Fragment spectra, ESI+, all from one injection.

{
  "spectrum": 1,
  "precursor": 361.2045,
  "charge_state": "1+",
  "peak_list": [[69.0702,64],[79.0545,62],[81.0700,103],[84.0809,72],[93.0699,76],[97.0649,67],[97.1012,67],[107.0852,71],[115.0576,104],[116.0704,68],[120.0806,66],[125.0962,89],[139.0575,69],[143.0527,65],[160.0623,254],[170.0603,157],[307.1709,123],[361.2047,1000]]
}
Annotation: Fragments with one fitting formula: 125.0962 C8H13O+, 120.0806 C8H10N+, 116.0704 C5H10NO2+, 107.0852 C8H11+, 97.1012 C7H13+, 97.0649 C6H9O+, 93.0699 C7H9+, 84.0809 C5H10N+, 81.0700 C6H9+, 79.0545 C6H7+, 69.0702 C5H9+. Often a marker: 120.0806 (phenylalanine immonium), 84.0809 (lysine or pipecolate immonium); isomers are possible. Elutes at 171 s.

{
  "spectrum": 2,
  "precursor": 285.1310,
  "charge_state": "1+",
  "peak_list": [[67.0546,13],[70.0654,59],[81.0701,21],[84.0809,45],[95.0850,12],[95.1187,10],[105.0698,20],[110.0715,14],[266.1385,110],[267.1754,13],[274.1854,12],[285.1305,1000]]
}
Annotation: Fragments with one fitting formula: 105.0698 C8H9+, 95.0850 C7H11+, 84.0809 C5H10N+, 81.0701 C6H9+, 70.0654 C4H8N+, 67.0546 C5H7+. Often a marker: 84.0809 (lysine or pipecolate immonium), 70.0654 (proline immonium); isomers are possible. Elutes at 171 s.

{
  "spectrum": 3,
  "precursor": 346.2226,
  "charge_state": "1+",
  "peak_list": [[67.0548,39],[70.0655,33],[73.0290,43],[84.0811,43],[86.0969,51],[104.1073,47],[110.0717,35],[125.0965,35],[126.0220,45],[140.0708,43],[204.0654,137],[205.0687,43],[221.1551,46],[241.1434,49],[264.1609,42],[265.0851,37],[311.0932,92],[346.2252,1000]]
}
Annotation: Best ion formula, uncertain: C17H32NO6+. A better scan would help confirm this. Confidence 0.76. Elutes at 171 s.
Peaks: 346.2252: precursor; 241.1434: C13H21O4+ loss of C4H11NO2; 140.0708: C7H10NO2+; 125.0965: C8H13O+; 104.1073: C5H14NO+; 86.0969: C5H12N+; 84.0811: C5H10N+; 73.0290: C3H5O2+; 70.0655: C4H8N+; 67.0548: C5H7+

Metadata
Organism or sample type: Mus musculus
Acquired on: Q Exactive
Preparation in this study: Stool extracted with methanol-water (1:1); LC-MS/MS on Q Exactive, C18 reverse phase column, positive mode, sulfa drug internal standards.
Sample metadata: time: post stress; treatment: MV; strain: C57BL/6N; method: C18 reverse phase, positive mode, Q Exactive; material: stool; extract: methanol-water (1:1); latitude and longitude as deposited: 42.06 N, 87.67 W; sleep: ad libitum
Study: ONR Primary - Stool
